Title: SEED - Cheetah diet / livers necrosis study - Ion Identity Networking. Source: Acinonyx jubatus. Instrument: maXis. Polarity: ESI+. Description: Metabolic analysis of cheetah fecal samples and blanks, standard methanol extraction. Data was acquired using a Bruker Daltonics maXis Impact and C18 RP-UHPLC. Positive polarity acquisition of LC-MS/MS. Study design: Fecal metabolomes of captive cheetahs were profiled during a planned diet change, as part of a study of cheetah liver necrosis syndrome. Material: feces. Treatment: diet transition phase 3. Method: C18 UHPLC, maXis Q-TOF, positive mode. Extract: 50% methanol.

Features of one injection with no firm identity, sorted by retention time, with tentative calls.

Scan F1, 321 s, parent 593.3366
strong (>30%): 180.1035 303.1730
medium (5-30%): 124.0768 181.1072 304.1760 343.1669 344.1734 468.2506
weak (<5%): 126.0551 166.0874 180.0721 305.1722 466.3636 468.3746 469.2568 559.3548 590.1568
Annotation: [M+H]+ of C33H44N4O6; best candidate, uncertain: Urobilinogen, CCC1=C(C)C(Cc2[nH]c(Cc3[nH]c(CC4NC(=O)C(C)=C4CC)c(C)c3CCC(=O)O)c(CCC(=O)O)c2C)NC1=O. Likely class: Tetrapyrroles and derivatives. (p = 0.65).
Candidates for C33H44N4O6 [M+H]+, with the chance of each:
  Urobilinogen, CCC1=C(C)C(Cc2[nH]c(Cc3[nH]c(CC4NC(=O)C(C)=C4CC)c(C)c3CCC(=O)O)c(CCC(=O)O)c2C)NC1=O 65%
  CCC1=C(C)C(Cc2[nH]c(Cc3[nH]c(CC4NC(=O)C(CC)=C4C)c(C)c3CCC(=O)O)c(CCC(=O)O)c2C)NC1=O 6%
  something else 29%
Peak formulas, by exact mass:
  m/z 124.0768 C7H10NO+
  m/z 180.1035 C10H14NO2+
  m/z 343.1669 C19H23N2O4+
  m/z 468.2506 C26H34N3O5+

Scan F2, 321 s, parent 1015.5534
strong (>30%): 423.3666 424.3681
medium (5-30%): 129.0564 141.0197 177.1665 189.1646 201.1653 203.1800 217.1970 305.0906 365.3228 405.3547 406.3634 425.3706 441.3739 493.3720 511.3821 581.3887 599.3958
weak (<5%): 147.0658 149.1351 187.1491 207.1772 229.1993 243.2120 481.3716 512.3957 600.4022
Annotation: C51H83O20+; most likely C51H82O20 as [M+H]+. No structure assigned. (p = 0.88).
Peak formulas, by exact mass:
  m/z 129.0564 C6H9O3+
  m/z 141.0197 C6H5O4+
  m/z 147.0658 C6H11O4+
  m/z 187.1491 C14H19+
  m/z 189.1646 C14H21+
  m/z 201.1653 C15H21+
  m/z 203.1800 C15H23+
  m/z 217.1970 C16H25+
  m/z 243.2120 C18H27+
  m/z 305.0906 C12H17O9+
  m/z 365.3228 C27H41+
  m/z 405.3547 C30H45+
  m/z 423.3666 C30H47O+
  m/z 441.3739 C30H49O2+
  m/z 599.3958 C36H55O7+

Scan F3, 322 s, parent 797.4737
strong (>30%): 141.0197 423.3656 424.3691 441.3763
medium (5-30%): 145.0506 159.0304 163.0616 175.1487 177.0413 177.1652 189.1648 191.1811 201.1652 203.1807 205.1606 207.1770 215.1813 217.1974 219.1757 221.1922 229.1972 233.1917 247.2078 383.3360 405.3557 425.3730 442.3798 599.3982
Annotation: Tentatively Soyasaponin III, CC1(C)CC(O)C2(C)CCC3(C)C(=CCC4C5(C)CCC(OC6OC(C(=O)O)C(O)C(O)C6OC6OC(CO)C(O)C(O)C6O)C(C)(CO)C5CCC43C)C2C1 or a related isomer (C42H68O14, [M+H]+). (p = 0.69).
Candidates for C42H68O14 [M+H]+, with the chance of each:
  Soyasaponin III, CC1(C)CC(O)C2(C)CCC3(C)C(=CCC4C5(C)CCC(OC6OC(C(=O)O)C(O)C(O)C6OC6OC(CO)C(O)C(O)C6O)C(C)(CO)C5CCC43C)C2C1 69%
  CC1(C)CC2C3=CCC4C5(C)CCC(OC6OC(C(=O)O)C(O)C(O)C6OC6OC(CO)C(O)C(O)C6O)C(C)(CO)C5CCC4(C)C3(C)CCC2(C)CC1O 7%
  something else 24%
Peak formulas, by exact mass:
  m/z 141.0197 C6H5O4+
  m/z 145.0506 C6H9O4+
  m/z 159.0304 C6H7O5+
  m/z 163.0616 C6H11O5+
  m/z 175.1487 C13H19+
  m/z 177.0413 C6H9O6+
  m/z 177.1652 C13H21+
  m/z 189.1648 C14H21+
  m/z 191.1811 C14H23+
  m/z 201.1652 C15H21+
  m/z 203.1807 C15H23+
  m/z 205.1606 C14H21O+
  m/z 207.1770 C14H23O+
  m/z 215.1813 C16H23+
  m/z 217.1974 C16H25+
  m/z 219.1757 C15H23O+
  m/z 221.1922 C15H25O+
  m/z 229.1972 C17H25+
  m/z 233.1917 C16H25O+
  m/z 247.2078 C17H27O+
  m/z 383.3360 C27H43O+
  m/z 423.3656 C30H47O+
  m/z 441.3763 C30H49O2+

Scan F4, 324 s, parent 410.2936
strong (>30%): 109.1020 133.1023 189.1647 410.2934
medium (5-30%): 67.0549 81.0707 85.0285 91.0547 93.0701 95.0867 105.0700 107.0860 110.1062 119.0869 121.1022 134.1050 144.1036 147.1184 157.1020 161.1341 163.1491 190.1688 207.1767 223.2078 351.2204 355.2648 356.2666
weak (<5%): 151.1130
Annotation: C23H40NO5+; most likely C23H39NO5 as [M+H]+. No structure assigned. (p = 0.82).
Peak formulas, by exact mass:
  m/z 67.0549 C5H7+
  m/z 81.0707 C6H9+
  m/z 85.0285 C4H5O2+
  m/z 91.0547 C7H7+
  m/z 93.0701 C7H9+
  m/z 95.0867 C7H11+
  m/z 105.0700 C8H9+
  m/z 107.0860 C8H11+
  m/z 109.1020 C8H13+
  m/z 119.0869 C9H11+
  m/z 121.1022 C9H13+
  m/z 133.1023 C10H13+
  m/z 144.1036 C7H14NO2+
  m/z 147.1184 C11H15+
  m/z 151.1130 C10H15O+
  m/z 157.1020 C12H13+
  m/z 161.1341 C12H17+
  m/z 163.1491 C12H19+
  m/z 189.1647 C14H21+
  m/z 207.1767 C14H23O+
  m/z 223.2078 C15H27O+
  m/z 351.2204 C20H31O5+
  m/z 410.2934 C23H40NO5+ (precursor)

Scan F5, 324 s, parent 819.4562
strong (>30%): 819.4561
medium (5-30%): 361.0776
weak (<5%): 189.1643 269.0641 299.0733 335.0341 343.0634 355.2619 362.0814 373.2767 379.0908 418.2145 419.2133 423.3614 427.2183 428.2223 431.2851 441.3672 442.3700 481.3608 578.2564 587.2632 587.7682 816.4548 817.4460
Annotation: Tentatively Soyasaponin III, CC1(C)CC(O)C2(C)CCC3(C)C(=CCC4C5(C)CCC(OC6OC(C(=O)O)C(O)C(O)C6OC6OC(CO)C(O)C(O)C6O)C(C)(CO)C5CCC43C)C2C1 or a related isomer (C42H68O14, [M+Na]+). (p = 0.54).
Candidates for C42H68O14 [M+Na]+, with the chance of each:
  Soyasaponin III, CC1(C)CC(O)C2(C)CCC3(C)C(=CCC4C5(C)CCC(OC6OC(C(=O)O)C(O)C(O)C6OC6OC(CO)C(O)C(O)C6O)C(C)(CO)C5CCC43C)C2C1 54%
  CC1(C)CC2C3=CCC4C5(C)CCC(OC6OC(C(=O)O)C(O)C(O)C6OC6OC(CO)C(O)C(O)C6O)C(C)(CO)C5CCC4(C)C3(C)CCC2(C)CC1O 6%
  CC1(C)CCC2(CO)C(O)CC3(C)C(=CCC4C5(C)CCC(OC6OC(C(=O)O)C(O)C(O)C6OC6OC(CO)C(O)C(O)C6O)C(C)(C)C5CCC43C)C2C1 6%
  something else 34%
Peak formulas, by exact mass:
  m/z 189.1643 C14H21+
  m/z 427.2183 C18H35O11+
  m/z 431.2851 C26H39O5+
  m/z 819.4561 C42H68NaO14+ (precursor)

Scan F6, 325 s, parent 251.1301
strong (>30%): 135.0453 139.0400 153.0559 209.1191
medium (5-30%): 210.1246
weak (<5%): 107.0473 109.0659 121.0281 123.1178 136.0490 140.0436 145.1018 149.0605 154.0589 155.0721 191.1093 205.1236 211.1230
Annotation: C14H19O4+; most likely C14H18O4 as [M+H]+. No structure assigned. (p = 0.79).
Peak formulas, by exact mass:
  m/z 121.0281 C7H5O2+
  m/z 135.0453 C8H7O2+
  m/z 139.0400 C7H7O3+
  m/z 153.0559 C8H9O3+
  m/z 209.1191 C12H17O3+

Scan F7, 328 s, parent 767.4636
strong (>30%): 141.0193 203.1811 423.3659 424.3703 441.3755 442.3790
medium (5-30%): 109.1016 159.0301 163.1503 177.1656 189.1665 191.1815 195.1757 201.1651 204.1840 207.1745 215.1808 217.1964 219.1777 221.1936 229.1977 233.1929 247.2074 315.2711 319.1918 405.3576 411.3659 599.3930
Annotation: Likely Soyasaponin IV, CC1(C)CC(O)C2(C)CCC3(C)C(=CCC4C5(C)CCC(OC6OC(C(=O)O)C(O)C(O)C6OC6OCC(O)C(O)C6O)C(C)(CO)C5CCC43C)C2C1 or a close isomer (C41H66O13, [M+H]+). (p = 0.85).
Candidates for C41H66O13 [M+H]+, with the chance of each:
  Soyasaponin IV, CC1(C)CC(O)C2(C)CCC3(C)C(=CCC4C5(C)CCC(OC6OC(C(=O)O)C(O)C(O)C6OC6OCC(O)C(O)C6O)C(C)(CO)C5CCC43C)C2C1 31%
  CC1(C)CC(O)C2(C)CCC3(C)C(=CCC4C5(C)CCC(OC6OC(C(=O)O)C(O)C(O)C6OC6OC(CO)C(O)C6O)C(C)(CO)C5CCC43C)C2C1 5%
  something else 64%
Peak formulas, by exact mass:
  m/z 109.1016 C8H13+
  m/z 141.0193 C6H5O4+
  m/z 159.0301 C6H7O5+
  m/z 163.1503 C12H19+
  m/z 177.1656 C13H21+
  m/z 189.1665 C14H21+
  m/z 191.1815 C14H23+
  m/z 195.1757 C13H23O+
  m/z 201.1651 C15H21+
  m/z 203.1811 C15H23+
  m/z 207.1745 C14H23O+
  m/z 215.1808 C16H23+
  m/z 217.1964 C16H25+
  m/z 229.1977 C17H25+
  m/z 233.1929 C16H25O+
  m/z 247.2074 C17H27O+
  m/z 315.2711 C22H35O+
  m/z 319.1918 C19H27O4+
  m/z 411.3659 C29H47O+
  m/z 423.3659 C30H47O+
  m/z 441.3755 C30H49O2+
  m/z 599.3930 C36H55O7+

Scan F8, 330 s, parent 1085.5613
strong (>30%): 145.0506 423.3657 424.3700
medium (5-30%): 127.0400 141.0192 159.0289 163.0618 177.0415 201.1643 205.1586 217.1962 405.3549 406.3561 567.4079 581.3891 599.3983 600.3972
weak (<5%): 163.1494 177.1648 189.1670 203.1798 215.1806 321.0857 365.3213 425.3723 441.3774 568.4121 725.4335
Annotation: Likely CC1=C(O)C(=O)CC(OC2CC(C)(C)CC3C4=CCC5C6(C)CCC(OC7OC(C(=O)O)C(O)C(O)C7OC7OC(CO)C(O)C(O)C7OC7OC(CO)C(O)C(O)C7O)C(C)(CO)C6CCC5(C)C4(C)CCC23C)O1 or a close isomer (C54H84O22, [M+H]+). (p = 0.70).
Candidates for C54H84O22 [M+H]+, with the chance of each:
  CC1=C(O)C(=O)CC(OC2CC(C)(C)CC3C4=CCC5C6(C)CCC(OC7OC(C(=O)O)C(O)C(O)C7OC7OC(CO)C(O)C(O)C7OC7OC(CO)C(O)C(O)C7O)C(C)(CO)C6CCC5(C)C4(C)CCC23C)O1 70%
  CC1=C(O)C(=O)CC(OC23CCC(C)(C)CC2C2=CCC4C5(C)CCC(OC6OC(C(=O)O)C(O)C(O)C6OC6OC(CO)C(O)C(O)C6OC6OC(CO)C(O)C(O)C6O)C(C)(CO)C5CCC4(C)C2(C)CC3C)O1 7%
  something else 23%
Peak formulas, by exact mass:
  m/z 127.0400 C6H7O3+
  m/z 141.0192 C6H5O4+
  m/z 145.0506 C6H9O4+
  m/z 159.0289 C6H7O5+
  m/z 163.0618 C6H11O5+
  m/z 177.0415 C6H9O6+
  m/z 201.1643 C15H21+
  m/z 203.1798 C15H23+
  m/z 205.1586 C14H21O+
  m/z 217.1962 C16H25+
  m/z 365.3213 C27H41+
  m/z 405.3549 C30H45+
  m/z 423.3657 C30H47O+
  m/z 441.3774 C30H49O2+

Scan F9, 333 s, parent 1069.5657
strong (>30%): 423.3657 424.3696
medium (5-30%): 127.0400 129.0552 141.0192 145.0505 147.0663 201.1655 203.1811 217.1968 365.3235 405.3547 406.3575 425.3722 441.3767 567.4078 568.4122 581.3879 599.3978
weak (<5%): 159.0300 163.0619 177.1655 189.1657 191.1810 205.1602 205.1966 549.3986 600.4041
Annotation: Likely Soyasaponin bg, CC1=C(O)C(=O)CC(OC2CC(C)(C)CC3C4=CCC5C6(C)CCC(OC7OC(C(=O)O)C(O)C(O)C7OC7OC(CO)C(O)C(O)C7OC7OC(C)C(O)C(O)C7O)C(C)(CO)C6CCC5(C)C4(C)CCC23C)O1 or a close isomer (C54H84O21, [M+H]+). (p = 0.72).
Candidates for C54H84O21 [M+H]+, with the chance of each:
  Soyasaponin bg, CC1=C(O)C(=O)CC(OC2CC(C)(C)CC3C4=CCC5C6(C)CCC(OC7OC(C(=O)O)C(O)C(O)C7OC7OC(CO)C(O)C(O)C7OC7OC(C)C(O)C(O)C7O)C(C)(CO)C6CCC5(C)C4(C)CCC23C)O1 72%
  something else 28%
Peak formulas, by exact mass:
  m/z 127.0400 C6H7O3+
  m/z 129.0552 C6H9O3+
  m/z 141.0192 C6H5O4+
  m/z 145.0505 C6H9O4+
  m/z 147.0663 C6H11O4+
  m/z 177.1655 C13H21+
  m/z 201.1655 C15H21+
  m/z 203.1811 C15H23+
  m/z 217.1968 C16H25+
  m/z 365.3235 C27H41+
  m/z 405.3547 C30H45+
  m/z 423.3657 C30H47O+
  m/z 441.3767 C30H49O2+

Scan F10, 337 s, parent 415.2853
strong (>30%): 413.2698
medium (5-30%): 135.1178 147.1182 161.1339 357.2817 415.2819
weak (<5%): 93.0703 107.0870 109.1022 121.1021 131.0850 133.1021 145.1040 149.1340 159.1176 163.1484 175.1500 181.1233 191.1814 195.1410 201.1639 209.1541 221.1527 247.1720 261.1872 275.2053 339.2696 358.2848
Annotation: Ion formula C24H40NaO4+; adduct and structure open.

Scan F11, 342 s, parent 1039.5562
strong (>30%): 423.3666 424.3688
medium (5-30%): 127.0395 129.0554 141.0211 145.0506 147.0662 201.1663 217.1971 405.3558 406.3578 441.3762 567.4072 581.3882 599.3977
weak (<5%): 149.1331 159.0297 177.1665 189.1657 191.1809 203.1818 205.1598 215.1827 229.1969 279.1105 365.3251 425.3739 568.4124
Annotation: Likely 3-Rha(1-2)Ara(1-2)GluA-22-DDMP Soyasaponenol B (NMR), CC1=C(O)C(=O)CC(OC2CC(C)(C)CC3C4=CCC5C6(C)CCC(OC7OC(C(=O)O)C(O)C(O)C7OC7OCC(O)C(O)C7OC7OC(C)C(O)C(O)C7O)C(C)(CO)C6CCC5(C)C4(C)CCC23C)O1 or a close isomer (C53H82O20, [M+H]+). Likely class: Organooxygen compounds. (p = 0.80).
Candidates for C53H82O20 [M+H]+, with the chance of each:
  3-Rha(1-2)Ara(1-2)GluA-22-DDMP Soyasaponenol B (NMR), CC1=C(O)C(=O)CC(OC2CC(C)(C)CC3C4=CCC5C6(C)CCC(OC7OC(C(=O)O)C(O)C(O)C7OC7OCC(O)C(O)C7OC7OC(C)C(O)C(O)C7O)C(C)(CO)C6CCC5(C)C4(C)CCC23C)O1 80%
  something else 20%
Peak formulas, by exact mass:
  m/z 127.0395 C6H7O3+
  m/z 129.0554 C6H9O3+
  m/z 145.0506 C6H9O4+
  m/z 147.0662 C6H11O4+
  m/z 201.1663 C15H21+
  m/z 217.1971 C16H25+
  m/z 365.3251 C27H41+
  m/z 423.3666 C30H47O+
  m/z 441.3762 C30H49O2+

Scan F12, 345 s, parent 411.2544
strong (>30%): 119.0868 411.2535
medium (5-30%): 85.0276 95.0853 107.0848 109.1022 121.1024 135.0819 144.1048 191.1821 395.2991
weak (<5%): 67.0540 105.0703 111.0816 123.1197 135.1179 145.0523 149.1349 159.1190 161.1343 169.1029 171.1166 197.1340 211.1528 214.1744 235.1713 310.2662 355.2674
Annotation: C24H36NaO4+; most likely C24H36O4 as [M+Na]+. No structure assigned. Likely class: Steroids and steroid derivatives. A better scan would help confirm this. (p = 0.80).
Candidates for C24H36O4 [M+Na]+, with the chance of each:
  3,12-Diketocholanic acid, CC(CCC(=O)O)C1CCC2C3CCC4CC(=O)CCC4(C)C3CC(=O)C12C 32%
  7alpha-hydroxy-3-oxochol-4-en-24-oate, CC(CCC(=O)O)C1CCC2C3C(O)CC4=CC(=O)CCC4(C)C3CCC12C 13%
  3,6-Diketocholanic acid, CC(CCC(=O)O)C1CCC2C3CC(=O)C4CC(=O)CCC4(C)C3CCC12C 7%
  CC(CCC(=O)O)C1CC(=O)C2=C3CCC4CC(O)CCC4(C)C3CCC21C 4%
  something else 44%
Peak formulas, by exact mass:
  m/z 67.0540 C5H7+
  m/z 95.0853 C7H11+
  m/z 105.0703 C8H9+
  m/z 109.1022 C8H13+
  m/z 111.0816 C7H11O+
  m/z 119.0868 C9H11+
  m/z 121.1024 C9H13+
  m/z 135.0819 C9H11O+
  m/z 135.1179 C10H15+
  m/z 159.1190 C12H15+
  m/z 161.1343 C12H17+
  m/z 169.1029 C13H13+
  m/z 191.1821 C14H23+
  m/z 197.1340 C15H17+
  m/z 235.1713 C15H23O2+
  m/z 411.2535 C24H36NaO4+ (precursor)

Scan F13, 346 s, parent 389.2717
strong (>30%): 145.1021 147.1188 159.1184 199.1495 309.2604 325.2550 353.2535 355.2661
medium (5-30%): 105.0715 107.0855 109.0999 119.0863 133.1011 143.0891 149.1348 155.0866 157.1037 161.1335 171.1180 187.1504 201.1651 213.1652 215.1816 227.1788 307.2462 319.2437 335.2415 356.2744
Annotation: [M+H]+ of C24H36O4; best candidate, uncertain: 3,12-Diketocholanic acid, CC(CCC(=O)O)C1CCC2C3CCC4CC(=O)CCC4(C)C3CC(=O)C12C. Likely class: Steroids and steroid derivatives. (p = 0.63).
Candidates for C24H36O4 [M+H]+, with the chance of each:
  3,12-Diketocholanic acid, CC(CCC(=O)O)C1CCC2C3CCC4CC(=O)CCC4(C)C3CC(=O)C12C 63%
  7,12-Dioxo-5beta-cholan-24-oic acid, CC(CCC(=O)O)C1CCC2C3C(=O)CC4CCCCC4(C)C3CC(=O)C12C 3%
  something else 34%
Peak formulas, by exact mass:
  m/z 105.0715 C8H9+
  m/z 107.0855 C8H11+
  m/z 119.0863 C9H11+
  m/z 133.1011 C10H13+
  m/z 145.1021 C11H13+
  m/z 147.1188 C11H15+
  m/z 149.1348 C11H17+
  m/z 155.0866 C12H11+
  m/z 159.1184 C12H15+
  m/z 161.1335 C12H17+
  m/z 171.1180 C13H15+
  m/z 187.1504 C14H19+
  m/z 199.1495 C15H19+
  m/z 201.1651 C15H21+
  m/z 213.1652 C16H21+
  m/z 215.1816 C16H23+
  m/z 227.1788 C17H23+
  m/z 307.2462 C23H31+
  m/z 309.2604 C23H33+
  m/z 325.2550 C23H33O+
  m/z 335.2415 C24H31O+

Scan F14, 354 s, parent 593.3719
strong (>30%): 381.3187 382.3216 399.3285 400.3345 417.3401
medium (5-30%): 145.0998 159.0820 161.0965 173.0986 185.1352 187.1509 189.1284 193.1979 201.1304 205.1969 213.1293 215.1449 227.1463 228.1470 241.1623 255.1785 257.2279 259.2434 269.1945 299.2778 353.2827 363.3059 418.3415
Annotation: C33H53O9+; most likely C33H52O9 as [M+H]+. No structure assigned. (p = 0.73).
Peak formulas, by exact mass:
  m/z 159.0820 C11H11O+
  m/z 161.0965 C11H13O+
  m/z 173.0986 C12H13O+
  m/z 185.1352 C14H17+
  m/z 187.1509 C14H19+
  m/z 189.1284 C13H17O+
  m/z 193.1979 C14H25+
  m/z 201.1304 C14H17O+
  m/z 205.1969 C15H25+
  m/z 213.1293 C15H17O+
  m/z 215.1449 C15H19O+
  m/z 227.1463 C16H19O+
  m/z 257.2279 C19H29+
  m/z 259.2434 C19H31+
  m/z 299.2778 C22H35+
  m/z 353.2827 C25H37O+
  m/z 363.3059 C27H39+
  m/z 381.3187 C27H41O+
  m/z 399.3285 C27H43O2+
  m/z 417.3401 C27H45O3+

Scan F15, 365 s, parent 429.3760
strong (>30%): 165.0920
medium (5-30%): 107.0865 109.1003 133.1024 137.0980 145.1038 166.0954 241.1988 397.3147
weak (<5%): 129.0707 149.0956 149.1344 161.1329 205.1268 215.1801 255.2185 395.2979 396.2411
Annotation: Best ion formula, uncertain: C29H49O2+. (p = 0.76).
Peak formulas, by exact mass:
  m/z 107.0865 C8H11+
  m/z 109.1003 C8H13+
  m/z 133.1024 C10H13+
  m/z 137.0980 C9H13O+
  m/z 165.0920 C10H13O2+

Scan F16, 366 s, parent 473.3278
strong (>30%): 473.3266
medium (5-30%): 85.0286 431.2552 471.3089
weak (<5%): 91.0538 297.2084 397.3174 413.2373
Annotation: Best ion formula, uncertain: C27H46NaO5+.

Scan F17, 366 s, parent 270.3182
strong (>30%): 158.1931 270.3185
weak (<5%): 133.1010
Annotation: Ion formula C18H40N+; adduct and structure open. A better scan would help confirm this.

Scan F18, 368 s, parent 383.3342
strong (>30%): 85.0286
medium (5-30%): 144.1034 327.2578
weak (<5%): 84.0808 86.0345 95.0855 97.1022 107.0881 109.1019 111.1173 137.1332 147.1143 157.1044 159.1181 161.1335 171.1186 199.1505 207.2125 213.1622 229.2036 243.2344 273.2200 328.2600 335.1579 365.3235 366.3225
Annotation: Ion formula C27H43O+; adduct and structure open. A better scan would help confirm this. Much of the strong signal is not assigned to this ion.

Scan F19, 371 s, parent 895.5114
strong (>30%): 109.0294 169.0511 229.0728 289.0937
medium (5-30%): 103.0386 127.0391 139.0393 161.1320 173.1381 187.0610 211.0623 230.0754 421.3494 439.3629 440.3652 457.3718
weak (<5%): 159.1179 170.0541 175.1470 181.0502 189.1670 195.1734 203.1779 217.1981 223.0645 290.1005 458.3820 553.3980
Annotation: C47H75O16+; most likely C47H74O16 as [M+H]+. No structure assigned. (p = 0.80).
Peak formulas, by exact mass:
  m/z 103.0386 C4H7O3+
  m/z 109.0294 C6H5O2+
  m/z 127.0391 C6H7O3+
  m/z 139.0393 C7H7O3+
  m/z 161.1320 C12H17+
  m/z 169.0511 C8H9O4+
  m/z 187.0610 C8H11O5+
  m/z 211.0623 C10H11O5+
  m/z 229.0728 C10H13O6+
  m/z 289.0937 C12H17O8+
  m/z 421.3494 C30H45O+
  m/z 439.3629 C30H47O2+
  m/z 457.3718 C30H49O3+
  m/z 553.3980 C28H57O10+
